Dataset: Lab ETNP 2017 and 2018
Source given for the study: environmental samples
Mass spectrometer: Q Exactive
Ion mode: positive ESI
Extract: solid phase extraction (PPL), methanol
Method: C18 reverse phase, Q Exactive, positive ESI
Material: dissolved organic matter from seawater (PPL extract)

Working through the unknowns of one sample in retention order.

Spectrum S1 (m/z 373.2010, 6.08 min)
(373.2039,100) [precursor] (355.1937,44) (355.1546,30) (338.1689,17) (337.1800,36) [C22H25O3+] (327.1964,21) [C21H27O3+] (327.1591,29) [C20H23O4+] (319.1693,25) [C22H23O2+] (309.1833,53) (291.1765,20) (281.1535,26) [C19H21O2+] (281.1200,20) (253.1239,25) (251.1446,17) (239.1434,22) [C17H19O+] (227.1431,21) [C16H19O+] (189.1277,17) [C13H17O+] (189.0914,26) [C12H13O2+] (163.1121,18) [C11H15O+] (123.0807,18) [C8H11O+] (119.0856,27) [C9H11+] (119.0496,33) [C8H7O+]
-> The ion is C22H29O5+. Confidence 1.00.

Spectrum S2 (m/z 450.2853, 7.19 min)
(450.2875,18) [precursor] (415.1731,4) (409.1620,6) (377.2332,12) [C22H33O5+] (361.2379,100) [C22H33O4+] (343.2290,22) (325.2172,33) [C22H29O2+] (307.2059,5) [C22H27O+] (301.2165,24) [C20H29O2+] (299.2017,8) [C20H27O2+] (297.2212,8) [C21H29O+] (283.2068,20) [C20H27O+] (281.1918,5) (265.1956,11) (255.1741,5) [C18H23O+] (245.1546,4) [C16H21O2+] (233.1549,4) (215.1447,4) (197.1326,5) [C15H17+] (173.1326,8) [C13H17+] (119.0852,5) [C9H11+]
-> Ion formula probably C25H40NO6+. Confidence 0.85.

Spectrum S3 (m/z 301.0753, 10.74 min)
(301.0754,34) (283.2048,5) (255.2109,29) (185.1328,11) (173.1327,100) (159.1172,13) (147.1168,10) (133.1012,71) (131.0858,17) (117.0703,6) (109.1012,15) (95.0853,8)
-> Ion formula probably C18H15NaOP+. Another ion of the same compound would help confirm this.

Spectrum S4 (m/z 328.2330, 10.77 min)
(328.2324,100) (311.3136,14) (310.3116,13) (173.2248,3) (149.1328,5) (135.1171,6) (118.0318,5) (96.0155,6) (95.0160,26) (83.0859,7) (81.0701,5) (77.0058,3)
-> Low-mass fragments fit 83.0859 C6H11+, 81.0701 C6H9+.
